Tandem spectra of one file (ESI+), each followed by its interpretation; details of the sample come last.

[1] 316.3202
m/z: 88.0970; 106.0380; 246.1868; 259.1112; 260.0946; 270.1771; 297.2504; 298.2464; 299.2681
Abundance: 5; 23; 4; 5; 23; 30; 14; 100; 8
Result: Ion formula probably C19H42NO2+. Much of the strong signal is not assigned to this ion. Eluted at 26.5 min.

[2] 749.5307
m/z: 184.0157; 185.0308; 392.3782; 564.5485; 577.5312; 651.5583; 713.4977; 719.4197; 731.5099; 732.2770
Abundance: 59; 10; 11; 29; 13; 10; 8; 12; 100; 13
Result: Ion formula probably C40H78O10P+. This ion alone may not settle the call. Eluted at 26.5 min.

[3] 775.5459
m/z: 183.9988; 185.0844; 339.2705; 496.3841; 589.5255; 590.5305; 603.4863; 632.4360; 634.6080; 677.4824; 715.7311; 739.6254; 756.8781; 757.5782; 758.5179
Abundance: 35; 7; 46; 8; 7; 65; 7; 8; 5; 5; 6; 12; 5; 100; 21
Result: Ion formula probably C42H80O10P+. This ion alone may not settle the call. Eluted at 26.5 min.

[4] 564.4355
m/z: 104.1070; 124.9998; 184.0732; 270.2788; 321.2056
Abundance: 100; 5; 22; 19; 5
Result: Ion C30H63NO6P+, likely [M+H]+ of C30H62NO6P; structure open. Class: Glycerophospholipids. Estimated probability 0.91. Eluted at 26.8 min.
Assigned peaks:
104.1070 C5H14NO+
124.9998 C2H6O4P+
184.0732 C5H15NO4P+
270.2788 C17H36NO+

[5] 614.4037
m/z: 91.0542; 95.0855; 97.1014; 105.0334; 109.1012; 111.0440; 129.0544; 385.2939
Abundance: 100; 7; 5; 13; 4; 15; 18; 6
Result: Ion C36H56NO7+, likely [M+NH4]+ of C36H52O7; structure open. Estimated probability 0.85. Eluted at 26.8 min.
Assigned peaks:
91.0542 C7H7+
95.0855 C7H11+
97.1014 C7H13+
105.0334 C7H5O+
109.1012 C8H13+
111.0440 C6H7O2+
129.0544 C6H9O3+
385.2939 C22H41O5+

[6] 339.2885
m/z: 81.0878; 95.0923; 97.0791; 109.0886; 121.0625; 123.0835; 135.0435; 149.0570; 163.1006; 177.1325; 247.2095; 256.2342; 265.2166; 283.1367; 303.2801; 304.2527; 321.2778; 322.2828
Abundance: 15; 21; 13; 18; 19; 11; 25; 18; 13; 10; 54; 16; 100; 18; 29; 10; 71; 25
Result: Ion formula probably C21H39O3+. Much of the strong signal is not assigned to this ion. Eluted at 26.9 min.

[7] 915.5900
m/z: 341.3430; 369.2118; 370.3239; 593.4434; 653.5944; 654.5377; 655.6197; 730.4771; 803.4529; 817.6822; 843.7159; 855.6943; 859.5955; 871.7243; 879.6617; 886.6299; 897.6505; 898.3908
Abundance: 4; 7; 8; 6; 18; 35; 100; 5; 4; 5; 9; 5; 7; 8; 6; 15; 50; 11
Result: A weak lead: PI 40:4, C49H87O13P, [M+H]+. This scan alone may not settle the call. Estimated probability 0.69. Eluted at 26.9 min.
Assigned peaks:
341.3430 C22H45O2+
369.2118 C16H33O9+
593.4434 C35H61O7+

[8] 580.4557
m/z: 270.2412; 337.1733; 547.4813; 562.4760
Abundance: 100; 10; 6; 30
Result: Ion formula probably C34H62NO6+. Estimated probability 0.55. Eluted at 27.0 min.
Assigned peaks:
270.2412 C16H32NO2+

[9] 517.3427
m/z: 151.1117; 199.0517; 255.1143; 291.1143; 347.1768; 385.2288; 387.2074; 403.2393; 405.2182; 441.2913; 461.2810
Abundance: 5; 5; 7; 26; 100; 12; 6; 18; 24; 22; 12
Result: Ion formula probably C31H50O4P+. Estimated probability 0.55. Eluted at 27.0 min.
Assigned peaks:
151.1117 C10H15O+
199.0517 C9H12O3P+
255.1143 C13H20O3P+
291.1143 C16H20O3P+
347.1768 C20H28O3P+
387.2074 C23H32O3P+
403.2393 C24H36O3P+
405.2182 C23H34O4P+
461.2810 C27H42O4P+

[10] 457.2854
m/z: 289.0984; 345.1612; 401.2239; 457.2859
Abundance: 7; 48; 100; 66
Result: Ion C28H42O3P+, likely [M+H]+ of C28H41O3P; structure open. Estimated probability 0.71. Eluted at 27.0 min.
Possible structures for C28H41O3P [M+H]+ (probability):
CC(C)(C)c1cc(C(C)(C)C)c2op(O)oc3c(C(C)(C)C)cc(C(C)(C)C)cc3c2c1 27%
other 73%
Assigned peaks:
289.0984 C16H18O3P+
345.1612 C20H26O3P+
401.2239 C24H34O3P+
457.2859 C28H42O3P+ precursor

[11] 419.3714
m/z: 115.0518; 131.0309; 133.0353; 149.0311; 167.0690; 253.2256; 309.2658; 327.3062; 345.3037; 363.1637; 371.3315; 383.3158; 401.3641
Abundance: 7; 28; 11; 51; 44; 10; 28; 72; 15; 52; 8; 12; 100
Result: Ion formula probably C24H51O5+. This scan alone may not settle the call. Much of the strong signal is not assigned to this ion. Eluted at 27.0 min.

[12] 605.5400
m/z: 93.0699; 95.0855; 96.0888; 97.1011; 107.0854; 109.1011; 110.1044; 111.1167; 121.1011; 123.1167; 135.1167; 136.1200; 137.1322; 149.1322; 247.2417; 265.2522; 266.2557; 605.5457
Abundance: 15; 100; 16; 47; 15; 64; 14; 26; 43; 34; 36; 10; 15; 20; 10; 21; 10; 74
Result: Small ions: 149.1322 C11H17+, 137.1322 C10H17+, 135.1167 C10H15+, 123.1167 C9H15+, 121.1011 C9H13+, 111.1167 C8H15+, 109.1011 C8H13+, 107.0854 C8H11+, 97.1011 C7H13+, 95.0855 C7H11+, 93.0699 C7H9+. Formula candidates: C39H74O2P+ 0.51; C41H69N2O+ 0.49. Top candidate: [M+H]+ of C39H73O2P. Eluted at 27.1 min.

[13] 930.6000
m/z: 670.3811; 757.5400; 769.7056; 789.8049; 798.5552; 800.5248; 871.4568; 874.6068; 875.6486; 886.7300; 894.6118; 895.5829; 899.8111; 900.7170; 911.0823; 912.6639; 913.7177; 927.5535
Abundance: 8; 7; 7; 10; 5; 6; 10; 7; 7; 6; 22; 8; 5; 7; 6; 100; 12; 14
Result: Ion formula probably C49H89NO13P+. This scan alone may not settle the call. Much of the strong signal is not assigned to this ion. Eluted at 27.1 min.

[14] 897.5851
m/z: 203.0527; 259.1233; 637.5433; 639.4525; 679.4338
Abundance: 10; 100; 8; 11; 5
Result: Ion formula probably C49H86O12P+. This ion alone may not settle the call. Estimated probability 0.51. Eluted at 27.1 min.
Assigned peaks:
637.5433 C39H73O6+
679.4338 C38H64O8P+

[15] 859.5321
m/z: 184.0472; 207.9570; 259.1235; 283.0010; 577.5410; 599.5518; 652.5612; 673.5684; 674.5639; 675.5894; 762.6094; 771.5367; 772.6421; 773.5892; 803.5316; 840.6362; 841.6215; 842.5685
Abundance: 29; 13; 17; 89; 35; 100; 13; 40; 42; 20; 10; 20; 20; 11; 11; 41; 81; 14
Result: Ion formula probably C45H80O13P+. This scan alone may not settle the call. Eluted at 27.1 min.

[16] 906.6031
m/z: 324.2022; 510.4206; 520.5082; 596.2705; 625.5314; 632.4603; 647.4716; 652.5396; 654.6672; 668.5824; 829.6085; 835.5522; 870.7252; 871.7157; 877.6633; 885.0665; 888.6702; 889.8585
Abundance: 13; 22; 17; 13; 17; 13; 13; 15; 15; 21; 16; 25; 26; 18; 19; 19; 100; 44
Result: Ion formula probably C47H89NO13P+. This ion alone may not settle the call. Eluted at 27.2 min.

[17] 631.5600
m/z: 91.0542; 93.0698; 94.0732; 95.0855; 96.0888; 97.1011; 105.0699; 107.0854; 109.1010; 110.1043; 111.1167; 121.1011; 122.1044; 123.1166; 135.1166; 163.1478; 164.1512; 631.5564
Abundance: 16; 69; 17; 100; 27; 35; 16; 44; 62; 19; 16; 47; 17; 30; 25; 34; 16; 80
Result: Formula candidates: C36H75N2O6+ 0.81. Assuming C36H75N2O6+: assigned ions: 163.1478 C12H19+, 135.1166 C10H15+, 123.1166 C9H15+, 121.1011 C9H13+, 111.1167 C8H15+, 109.1010 C8H13+, 107.0854 C8H11+, 105.0699 C8H9+, 97.1011 C7H13+, 95.0855 C7H11+, 93.0698 C7H9+, 91.0542 C7H7+. Eluted at 27.2 min.

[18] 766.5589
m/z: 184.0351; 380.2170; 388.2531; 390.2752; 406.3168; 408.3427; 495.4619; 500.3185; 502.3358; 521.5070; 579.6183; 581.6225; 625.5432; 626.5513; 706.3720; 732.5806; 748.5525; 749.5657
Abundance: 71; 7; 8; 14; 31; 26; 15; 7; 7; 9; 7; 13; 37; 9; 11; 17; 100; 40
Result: Ion formula probably C40H81NO10P+. This scan alone may not settle the call. Eluted at 27.3 min.

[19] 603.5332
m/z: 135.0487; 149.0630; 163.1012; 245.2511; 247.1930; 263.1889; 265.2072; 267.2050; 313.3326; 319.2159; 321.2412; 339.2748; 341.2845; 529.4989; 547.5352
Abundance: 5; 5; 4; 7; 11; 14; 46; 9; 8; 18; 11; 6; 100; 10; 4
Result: Composition C39H71O4+; not identified further. This scan alone may not settle the call. Much of the strong signal is not assigned to this ion. Eluted at 27.3 min.

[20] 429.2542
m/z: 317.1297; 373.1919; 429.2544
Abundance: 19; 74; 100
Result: Precursor loses C4H8 to 373.1919. Formula candidates: C16H37N4O9+ 0.10. Eluted at 27.4 min.

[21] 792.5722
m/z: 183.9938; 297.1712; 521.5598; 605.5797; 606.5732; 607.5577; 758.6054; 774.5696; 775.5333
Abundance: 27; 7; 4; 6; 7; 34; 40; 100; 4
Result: Ion formula probably C42H83NO10P+. Eluted at 27.4 min.

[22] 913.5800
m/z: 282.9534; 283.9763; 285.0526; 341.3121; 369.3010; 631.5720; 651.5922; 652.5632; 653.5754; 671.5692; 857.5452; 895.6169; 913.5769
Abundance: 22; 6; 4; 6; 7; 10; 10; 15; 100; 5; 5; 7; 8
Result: Ion C47H87NaO13P+, likely [M+Na]+ of C47H87O13P; structure open. This scan alone may not settle the call. Estimated probability 0.76. Eluted at 27.5 min.
Assigned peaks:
369.3010 C22H41O4+
671.5692 C38H81NaO5P+
913.5769 C47H87NaO13P+ precursor

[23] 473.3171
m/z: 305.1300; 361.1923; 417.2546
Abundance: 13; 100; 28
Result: Ion formula probably C29H46O3P+. Class: Benzene and substituted derivatives. Estimated probability 0.72. Eluted at 27.5 min.
Possible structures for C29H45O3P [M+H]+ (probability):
CC(C)(C)c1ccc(OP(C)(=O)Oc2ccc(C(C)(C)C)cc2C(C)(C)C)c(C(C)(C)C)c1 30%
bis(2,4-ditert-butylphenyl) methyl phosphite, COP(Oc1ccc(C(C)(C)C)cc1C(C)(C)C)Oc1ccc(C(C)(C)C)cc1C(C)(C)C 11%
Cc1cc(C(C)(C)C)c(OP(O)Oc2ccc(C(C)(C)C)cc2C(C)(C)C)c(C(C)(C)C)c1 4%
Cc1cc(C(C)(C)C)cc(C(C)(C)C)c1OP(O)Oc1ccc(C(C)(C)C)cc1C(C)(C)C 3%
other 52%
Assigned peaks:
305.1300 C17H22O3P+
361.1923 C21H30O3P+
417.2546 C25H38O3P+

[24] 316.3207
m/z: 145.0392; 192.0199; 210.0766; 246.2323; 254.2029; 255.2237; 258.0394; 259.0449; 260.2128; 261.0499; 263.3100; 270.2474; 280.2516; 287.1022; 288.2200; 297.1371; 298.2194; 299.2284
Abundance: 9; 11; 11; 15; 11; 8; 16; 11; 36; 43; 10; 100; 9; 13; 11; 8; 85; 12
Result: Ion formula probably C19H42NO2+. Eluted at 27.5 min.

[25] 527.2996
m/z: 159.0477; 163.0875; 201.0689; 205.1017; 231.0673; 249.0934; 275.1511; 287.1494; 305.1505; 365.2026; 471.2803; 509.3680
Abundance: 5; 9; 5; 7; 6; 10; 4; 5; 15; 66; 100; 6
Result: Ion formula probably C31H43O7+. This scan alone may not settle the call. Much of the strong signal is not assigned to this ion. Eluted at 27.5 min.

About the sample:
Sample origin: Homo sapiens
MS platform: LTQ Orbitrap Velos
Preparation in this study: Lipids extracted from infected cells; LC-MS on LTQ Orbitrap Velos in positive ionization mode.
This injection: material: cells; time: 72 h post-infection; treatment: mock infection; method: lipidomics, positive ionization, LTQ Orbitrap Velos; dose: MOI 5; strain: 2B4
Data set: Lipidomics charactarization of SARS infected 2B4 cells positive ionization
